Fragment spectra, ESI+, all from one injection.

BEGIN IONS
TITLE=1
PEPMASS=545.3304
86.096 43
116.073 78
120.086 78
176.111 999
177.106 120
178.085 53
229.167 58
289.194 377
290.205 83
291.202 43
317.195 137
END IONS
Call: Tentative composition C29H45N4O6+. This scan alone may not settle the call. It comes off at 256 s.

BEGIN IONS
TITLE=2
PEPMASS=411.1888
117.036 48
119.053 84
145.030 411
146.031 71
147.046 354
149.062 96
177.056 999 C10H9O3+ feruloyl acylium
178.060 69
END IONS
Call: [M+H]+ of C23H26N2O5, probably COc1cc(C=CC(=O)NCCCCNC(=O)C=Cc2ccc(O)cc2)ccc1O. Class: Cinnamic acids and derivatives. This scan alone may not settle the call. It comes off at 258 s.
Chance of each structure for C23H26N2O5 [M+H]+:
0.74 COc1cc(C=CC(=O)NCCCCNC(=O)C=Cc2ccc(O)cc2)ccc1O
0.26 none of these

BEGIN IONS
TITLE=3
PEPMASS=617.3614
116.076 83
120.085 170
141.067 63 C6H9N2O2+
161.103 65 C5H13N4O2+
167.074 64
196.144 107 C10H18N3O+
197.132 92 C15H17+
211.151 94
214.155 531 C10H20N3O2+
224.136 97 C6H18N5O4+
225.122 98
239.143 191 C17H19O+
242.122 102
242.150 529 C11H20N3O3+
263.139 999 C14H19N2O3+
264.141 135
284.151 80
315.111 63 C15H15N4O4+
328.185 172
329.170 135 C15H25N2O6+
337.222 97
338.205 101 C12H28N5O6+
339.203 62 C16H27N4O4+
355.232 279
356.232 96
376.220 93 C15H30N5O6+
486.235 87 C24H32N5O6+
540.004 86
END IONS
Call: C31H49N6O7+; most likely C31H48N6O7 as [M+H]+. No structure assigned. Class: Polypeptides. This scan alone may not settle the call. It comes off at 258 s.

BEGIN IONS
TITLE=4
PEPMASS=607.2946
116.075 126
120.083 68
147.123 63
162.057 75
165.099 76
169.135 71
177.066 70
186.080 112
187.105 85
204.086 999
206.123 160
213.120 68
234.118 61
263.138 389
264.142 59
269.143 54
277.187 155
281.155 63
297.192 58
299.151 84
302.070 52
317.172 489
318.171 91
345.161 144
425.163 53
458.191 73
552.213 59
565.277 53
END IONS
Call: Low-mass fragments fit 169.135 C9H17N2O+, 147.123 C5H15N4O+. It comes off at 258 s.

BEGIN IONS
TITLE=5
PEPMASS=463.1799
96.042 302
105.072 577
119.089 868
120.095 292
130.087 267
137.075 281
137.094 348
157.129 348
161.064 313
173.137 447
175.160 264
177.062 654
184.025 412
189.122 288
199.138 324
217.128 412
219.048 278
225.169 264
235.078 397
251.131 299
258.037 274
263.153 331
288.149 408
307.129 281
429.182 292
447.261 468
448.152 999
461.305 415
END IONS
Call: The ion is C24H28N2NaO6+. Another ion of the same compound would help confirm this. It comes off at 259 s.

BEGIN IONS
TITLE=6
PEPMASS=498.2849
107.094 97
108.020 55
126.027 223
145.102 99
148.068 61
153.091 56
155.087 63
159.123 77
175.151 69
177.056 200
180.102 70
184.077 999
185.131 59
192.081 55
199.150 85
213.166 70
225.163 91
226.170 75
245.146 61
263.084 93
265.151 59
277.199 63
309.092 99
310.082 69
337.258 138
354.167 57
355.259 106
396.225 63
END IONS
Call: Low-mass fragments fit 155.087 C12H11+, 145.102 C11H13+. It comes off at 259 s.

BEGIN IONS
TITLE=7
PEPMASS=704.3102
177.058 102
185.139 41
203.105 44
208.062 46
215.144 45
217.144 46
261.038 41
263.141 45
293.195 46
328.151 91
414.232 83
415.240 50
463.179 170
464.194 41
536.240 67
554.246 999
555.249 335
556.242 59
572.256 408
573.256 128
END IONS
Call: Tentative formulas, best first: C32H50NO16+, score 0.39. It comes off at 260 s.

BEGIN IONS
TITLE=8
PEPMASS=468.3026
95.066 189
101.076 69
105.073 90
107.053 76
109.103 134
110.076 782
120.086 118
130.089 90
156.079 999
157.077 84 C10H9N2+
157.136 66
177.059 73
179.071 79 C10H11O3+
180.102 245 C10H14NO2+
188.064 117 C15H8+•
192.034 72
211.145 141 C11H19N2O2+
217.135 105 C13H17N2O+
244.165 155 C11H22N3O3+
245.165 101 C15H21N2O+
259.101 77
277.218 86 C18H29O2+
305.150 75
344.176 94
422.300 344 C23H40N3O4+ (loss of CH2O2)
423.287 86 C23H39N2O5+ (loss of CH3NO)
433.271 70 C24H37N2O5+ (loss of H2O + NH3)
468.307 730 C24H42N3O6+ (precursor)
END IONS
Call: C24H42N3O6+; most likely C24H41N3O6 as [M+H]+. No structure assigned. It comes off at 260 s.
Chance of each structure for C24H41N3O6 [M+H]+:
0.20 CCCCCCCCC1OOC(CCCCCCCC(=O)NC(Cc2cnc[nH]2)C(=O)O)O1 (in silico)
0.80 none of these

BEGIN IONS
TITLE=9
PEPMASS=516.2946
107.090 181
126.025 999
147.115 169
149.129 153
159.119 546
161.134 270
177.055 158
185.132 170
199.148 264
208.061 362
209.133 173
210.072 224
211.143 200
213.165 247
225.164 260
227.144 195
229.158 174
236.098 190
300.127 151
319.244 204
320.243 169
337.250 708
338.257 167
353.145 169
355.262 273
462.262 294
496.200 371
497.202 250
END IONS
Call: The ion is C26H46NO7S+. It comes off at 262 s.

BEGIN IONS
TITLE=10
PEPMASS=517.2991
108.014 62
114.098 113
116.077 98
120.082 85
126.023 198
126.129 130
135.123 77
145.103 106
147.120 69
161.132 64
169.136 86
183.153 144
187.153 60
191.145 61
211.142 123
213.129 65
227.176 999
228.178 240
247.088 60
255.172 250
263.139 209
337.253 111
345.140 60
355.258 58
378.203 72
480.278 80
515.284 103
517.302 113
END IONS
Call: Low-mass fragments fit 126.129 C8H16N+, 120.082 C8H10N+. It comes off at 265 s.

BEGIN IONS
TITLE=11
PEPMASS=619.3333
116.076 215
120.088 103
130.095 89
206.117 293
207.123 101
229.156 139 C11H21N2O3+
244.137 122
250.109 999 C13H16NO4+
251.113 175
251.145 84 C18H19O+
263.135 103 C9H19N4O5+
277.190 317 C16H25N2O2+
282.176 86
289.938 80
297.146 79 C14H21N2O5+
353.094 87
363.193 414 C19H27N2O5+
391.179 207
393.965 114
442.254 83 C21H36N3O7+
454.270 249 C26H36N3O4+
455.270 87
455.979 85
472.287 108
540.001 460
555.265 79
558.007 152
619.327 242
END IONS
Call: Tentative composition C31H47N4O9+. This scan alone may not settle the call. It comes off at 265 s.

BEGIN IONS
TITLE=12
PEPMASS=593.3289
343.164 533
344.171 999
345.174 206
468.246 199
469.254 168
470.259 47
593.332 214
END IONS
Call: C33H45N4O6+; most likely C33H44N4O6 as [M+H]+. No structure assigned. It comes off at 266 s.
Chance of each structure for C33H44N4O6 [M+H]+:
0.16 CCC1=C(C)C(Cc2[nH]c(C=C3N=C(CC4NC(=O)C(C)C4CC)C(C)=C3CCC(=O)O)c(CCC(=O)O)c2C)NC1=O (in silico)
0.84 none of these

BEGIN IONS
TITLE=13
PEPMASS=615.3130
116.077 104
120.083 205
147.077 118 C5H11N2O3+
184.078 95
190.083 123
201.134 124
202.084 391
210.080 152 C13H10N2O+•
247.112 89 C18H15O+
256.098 98 C15H14NO3+
263.140 142
271.101 82 C8H16N4NaO5+
311.110 88
313.146 117
315.172 112
321.155 101
325.101 78
325.160 174
327.163 108
365.142 643 C14H22N4NaO6+
366.160 322 C22H21N3NaO+
490.226 566 C29H32NO6+
491.229 384
492.242 279
612.297 218
612.340 117
613.302 357
615.316 999 C33H44N4NaO6+ (precursor)
END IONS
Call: C33H44N4NaO6+; most likely C33H44N4O6 as [M+Na]+. No structure assigned. Another ion of the same compound would help confirm this. It comes off at 268 s.

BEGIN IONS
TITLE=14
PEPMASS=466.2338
86.101 203
94.071 101
110.076 154
112.080 139
120.089 118
124.114 91
126.131 150
131.086 97 C10H11+
154.092 96
156.076 145
159.096 160 C7H15N2S+
160.085 97
169.135 273 C9H17N2O+
181.134 645 C10H17N2O+
187.089 92 C8H15N2OS+
200.147 92 C11H22NS+
209.135 98 C13H21S+
215.102 92 C9H15N2O4+
225.160 999 C12H21N2O2+
226.169 141
253.155 105 C13H21N2O3+
271.188 102
277.212 122 C13H29N2O4+
279.171 228 C15H23N2O3+
293.071 96
367.028 115
385.037 383
464.309 132
END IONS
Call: C23H36N3O5S+; most likely C23H35N3O5S as [M+H]+. No structure assigned. This scan alone may not settle the call. It comes off at 269 s.

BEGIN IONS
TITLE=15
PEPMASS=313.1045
105.073 117
108.092 79
111.106 62
123.118 77
127.052 65
130.066 65
147.121 147
155.088 70
176.046 67
181.098 64
183.073 88
200.038 69
202.071 67
207.087 95
211.076 999 C14H11O2+
211.118 76
212.079 384
215.142 82
218.063 62
222.093 98
228.063 71
230.032 66
236.130 71
247.058 63
253.085 375 C16H13O3+ (loss of C2H4O2)
254.094 100 C16H14O3+•
285.046 71
289.073 86
END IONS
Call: C18H17O5+; most likely C18H16O5 as [M+H]+. No structure assigned. It comes off at 270 s.

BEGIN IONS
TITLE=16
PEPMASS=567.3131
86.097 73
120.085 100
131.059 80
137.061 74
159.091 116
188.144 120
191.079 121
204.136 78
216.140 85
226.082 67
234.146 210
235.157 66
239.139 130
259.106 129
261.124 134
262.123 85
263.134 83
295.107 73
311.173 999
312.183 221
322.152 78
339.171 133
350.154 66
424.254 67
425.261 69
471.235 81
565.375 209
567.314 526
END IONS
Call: Tentative composition C30H47O10+. Another ion of the same compound would help confirm this. It comes off at 272 s.

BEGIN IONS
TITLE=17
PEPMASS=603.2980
86.102 53
116.076 206
120.086 161
123.048 72
149.052 50
182.086 47
184.060 70 C8H10NO4+
184.097 44 C9H14NO3+
200.094 339 C12H12N2O+•
227.106 317 C15H15O2+
228.085 170
249.161 45 C14H21N2O2+
263.135 209 C9H19N4O5+
265.156 54 C14H21N2O3+
269.148 101
295.162 146 C10H23N4O6+
303.135 47 C16H19N2O4+
303.158 48
313.174 999
314.179 250
323.161 56 C16H23N2O5+
341.171 258 C16H25N2O6+
342.170 79 C20H24NO4+
435.085 45
488.230 58 C26H34NO8+
533.310 45
543.230 84
601.352 70
END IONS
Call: C30H43N4O9+; most likely C30H42N4O9 as [M+H]+. No structure assigned. This scan alone may not settle the call. It comes off at 272 s.

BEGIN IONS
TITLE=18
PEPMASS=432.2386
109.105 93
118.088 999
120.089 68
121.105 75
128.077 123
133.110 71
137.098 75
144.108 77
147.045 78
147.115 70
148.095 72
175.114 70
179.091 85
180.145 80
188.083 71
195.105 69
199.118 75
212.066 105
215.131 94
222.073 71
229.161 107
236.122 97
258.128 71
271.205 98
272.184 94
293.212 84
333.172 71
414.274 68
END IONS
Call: Precursor loses C8H13NO5 to 229.161. It comes off at 273 s.

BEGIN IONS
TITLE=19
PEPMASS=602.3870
86.102 119
120.082 103 C8H10N+
133.102 68 C10H13+
155.087 60
184.102 47
197.123 65 C5H17N4O4+
199.143 49
199.183 227
200.095 80
203.140 61 C9H19N2O3+
227.102 85
227.173 301
228.087 140
229.164 57
257.163 47
263.142 999
264.140 130 C18H18NO+
295.155 70
298.164 55
301.106 47 C17H17O5+
313.176 563 C15H25N2O5+
314.179 75
341.171 131 C16H25N2O6+
342.165 49 C15H24N3O6+
376.216 91
439.180 49
485.230 47
489.254 49
END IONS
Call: C32H52N5O6+; most likely C32H51N5O6 as [M+H]+. No structure assigned. It comes off at 275 s.

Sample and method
Sample origin: Mus musculus
Instrument: maXis 4G
Extract: methanol-water (7:3)
Time: time point 3
Material: feces
Treatment: glycocholic acid gavage
Project: Bile acids gavage experiment
